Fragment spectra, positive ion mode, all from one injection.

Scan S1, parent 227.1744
90.976: 2%; 96.080: 2% (C6H10N+); 100.112: 15% (C6H14N+); 114.091: 4% (C6H12NO+); 157.849: 1%; 167.069: 1%; 167.106: 1% (C10H15O2+ loss of C2H8N2); 181.084: 1%; 185.096: 1%; 185.132: 1%; 191.106: 1%; 199.111: 1%; 199.148: 1%; 209.133: 1%; 209.164: 22% (C12H21N2O+ loss of H2O); 221.903: 6%; 227.174: 100% (precursor)
Assignment: Likely formula C12H22N2O2 ([M+H]+, ion C12H23N2O2+). Confidence 0.90. Observed at 1018 s.
Structure candidates for C12H22N2O2 [M+H]+, most likely first: 1,8-diazacyclotetradeca-7,14-diene-7,14-diol, OC1=NCCCCCC(O)=NCCCCC1: 24%; 1,8-diazacyclotetradecane-2,7-dione, O=C1CCCCC(=O)NCCCCCCN1: 11%; 6-(3,4,5,6-tetrahydro-2H-azepin-7-ylamino)hexanoic acid, O=C(O)CCCCCNC1=NCCCCC1: 6%; none of these: 59%

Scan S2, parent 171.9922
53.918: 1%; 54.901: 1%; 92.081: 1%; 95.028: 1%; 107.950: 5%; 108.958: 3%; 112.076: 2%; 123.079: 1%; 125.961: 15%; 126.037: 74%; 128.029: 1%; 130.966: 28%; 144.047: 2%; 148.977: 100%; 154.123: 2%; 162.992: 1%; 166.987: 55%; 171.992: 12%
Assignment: Reads as inorganic or metal-containing ion. Confidence 0.80. Observed at 958 s.

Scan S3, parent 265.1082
122.071: 45% (C6H8N3+); 123.078: 5% (C6H9N3+•); 144.047: 7% (C6H10NOS+); 149.022: 4%; 149.095: 3% (C10H13O+); 163.110: 3%; 167.092: 4% (C7H11N4O+ loss of C5H6S); 181.085: 3%; 191.069: 5%; 193.048: 5%; 201.126: 4%; 205.084: 3%; 205.122: 7%; 207.064: 3%; 219.100: 4%; 219.137: 7% (C12H17N3O+•); 220.091: 7%; 237.116: 6% (C11H17N4S+ loss of CO); 247.095: 4%; 247.132: 10%; 247.169: 3%; 265.110: 100% (precursor)
Assignment: Tentative composition C12H17N4OS+. Confidence 0.79. Observed at 973 s.

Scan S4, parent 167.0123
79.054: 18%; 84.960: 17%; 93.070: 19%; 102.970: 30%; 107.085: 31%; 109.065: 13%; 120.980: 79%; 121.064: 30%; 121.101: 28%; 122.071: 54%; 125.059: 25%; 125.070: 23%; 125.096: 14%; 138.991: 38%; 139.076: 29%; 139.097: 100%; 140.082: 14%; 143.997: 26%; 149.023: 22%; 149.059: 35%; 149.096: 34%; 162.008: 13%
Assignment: Unknown. Observed at 953 s.

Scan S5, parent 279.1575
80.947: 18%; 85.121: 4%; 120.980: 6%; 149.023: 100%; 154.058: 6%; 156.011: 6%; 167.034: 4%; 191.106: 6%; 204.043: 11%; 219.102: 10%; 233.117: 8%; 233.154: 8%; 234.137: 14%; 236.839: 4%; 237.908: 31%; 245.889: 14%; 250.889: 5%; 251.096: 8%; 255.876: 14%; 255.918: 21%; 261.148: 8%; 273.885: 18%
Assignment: Ion formula C16H23O4+; adduct and structure open. Observed at 976 s.

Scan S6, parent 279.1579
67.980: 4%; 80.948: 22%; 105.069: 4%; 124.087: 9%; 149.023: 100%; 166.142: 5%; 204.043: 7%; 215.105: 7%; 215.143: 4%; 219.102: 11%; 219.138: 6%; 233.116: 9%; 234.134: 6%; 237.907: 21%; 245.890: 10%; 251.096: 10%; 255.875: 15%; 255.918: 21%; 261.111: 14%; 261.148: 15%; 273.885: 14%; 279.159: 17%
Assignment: Ion formula C16H23O4+; adduct and structure open. Observed at 1017 s.

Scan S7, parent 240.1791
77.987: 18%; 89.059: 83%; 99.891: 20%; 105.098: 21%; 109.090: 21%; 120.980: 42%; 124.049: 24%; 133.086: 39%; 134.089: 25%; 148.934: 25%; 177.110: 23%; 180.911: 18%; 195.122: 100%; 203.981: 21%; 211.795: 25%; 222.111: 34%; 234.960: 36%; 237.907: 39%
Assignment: Tentative composition C10H26NO5+. This spectrum alone may not be enough to confirm it. Observed at 935 s.

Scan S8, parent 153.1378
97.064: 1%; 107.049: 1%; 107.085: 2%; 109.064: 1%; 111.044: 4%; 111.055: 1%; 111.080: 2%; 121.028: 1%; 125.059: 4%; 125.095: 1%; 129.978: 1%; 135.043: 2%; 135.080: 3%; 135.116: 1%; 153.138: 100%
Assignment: Fragments with one fitting formula: 107.085 C8H11+. Observed at 939 s.

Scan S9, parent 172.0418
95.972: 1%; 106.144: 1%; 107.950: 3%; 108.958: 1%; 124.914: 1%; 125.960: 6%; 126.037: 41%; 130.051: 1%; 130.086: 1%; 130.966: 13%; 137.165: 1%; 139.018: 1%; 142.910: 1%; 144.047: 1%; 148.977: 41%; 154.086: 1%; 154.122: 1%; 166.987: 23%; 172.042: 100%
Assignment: Likely formula C7H9NO2S ([M+H]+, ion C7H10NO2S+). Observed at 974 s.

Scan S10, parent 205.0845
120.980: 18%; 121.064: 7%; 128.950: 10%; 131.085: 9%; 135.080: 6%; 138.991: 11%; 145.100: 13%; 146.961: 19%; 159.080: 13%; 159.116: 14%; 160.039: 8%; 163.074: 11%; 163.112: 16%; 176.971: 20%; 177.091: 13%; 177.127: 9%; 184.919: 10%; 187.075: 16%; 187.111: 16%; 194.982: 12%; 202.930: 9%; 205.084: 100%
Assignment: Ion formula C12H13O3+; adduct and structure open. A better scan would help confirm this. Observed at 993 s.

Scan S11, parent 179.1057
93.069: 3% (C7H9+ loss of C4H6O2); 95.049: 3% (C6H7O+ loss of C5H8O); 105.070: 2% (C8H9+ loss of C3H6O2); 107.085: 6% (C8H11+ loss of C3H4O2); 109.065: 4% (C7H9O+ loss of C4H6O); 119.049: 2% (C8H7O+ loss of C3H8O); 119.085: 4% (C9H11+ loss of C2H4O2); 121.064: 3% (C8H9O+ loss of C3H6O); 123.043: 2% (C7H7O2+ loss of C4H8); 123.080: 2% (C8H11O+ loss of C3H4O); 128.950: 3%; 133.065: 4% (C9H9O+ loss of C2H6O); 133.101: 13% (C10H13+ loss of CH2O2); 137.059: 4% (C8H9O2+ loss of C3H6); 137.096: 8% (C9H13O+ loss of C2H2O); 146.961: 4%; 151.075: 9% (C9H11O2+ loss of C2H4); 151.111: 5% (C10H15O+ loss of CO); 155.933: 3%; 161.059: 11%; 161.096: 15% (C11H13O+ loss of H2O); 179.106: 100% (precursor)
Assignment: Likely formula C11H14O2 ([M+H]+, ion C11H15O2+). Confidence 0.74. Observed at 993 s.
Structure candidates, most likely first: Loliolide, CC1(C)CC(O)CC2(C)OC(=O)C=C12 as [M+H-H2O]+: 19%; 4a,7-dimethyl-6,8a-dihydro-5H-chromen-2-one, CC1=CC2OC(=O)C=CC2(C)CC1 as [M+H]+: 4%; none of these: 77%

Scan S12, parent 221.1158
90.976: 27%; 102.969: 5%; 120.981: 9%; 137.059: 5% (C8H9O2+ loss of C5H8O); 147.080: 7% (C10H11O+ loss of C3H6O2); 149.022: 7% (C8H5O3+ loss of C5H12); 161.096: 15% (C11H13O+ loss of C2H4O2); 161.132: 6%; 163.038: 15% (C9H7O3+ loss of C4H10); 163.074: 6% (C10H11O2+ loss of C3H6O); 165.054: 5% (C9H9O3+ loss of C4H8); 165.090: 5% (C10H13O2+ loss of C3H4O); 175.075: 10% (C11H11O2+ loss of C2H6O); 175.111: 18% (C12H15O+ loss of CH2O2); 177.090: 5% (C11H13O2+ loss of C2H4O); 177.112: 4%; 179.069: 6% (C10H11O3+ loss of C3H6); 179.106: 15% (C11H15O2+ loss of C2H2O); 203.070: 15%; 203.106: 19% (C13H15O2+ loss of H2O); 203.142: 8%; 221.115: 100% (precursor)
Assignment: Ion formula C13H17O3+; adduct and structure open. Confidence 1.00. Observed at 977 s.

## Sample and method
MS platform: LTQ Orbitrap Elite
Preparation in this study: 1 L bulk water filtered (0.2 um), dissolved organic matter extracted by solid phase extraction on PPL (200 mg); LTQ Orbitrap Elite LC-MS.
Run type: pooled QC
Dataset: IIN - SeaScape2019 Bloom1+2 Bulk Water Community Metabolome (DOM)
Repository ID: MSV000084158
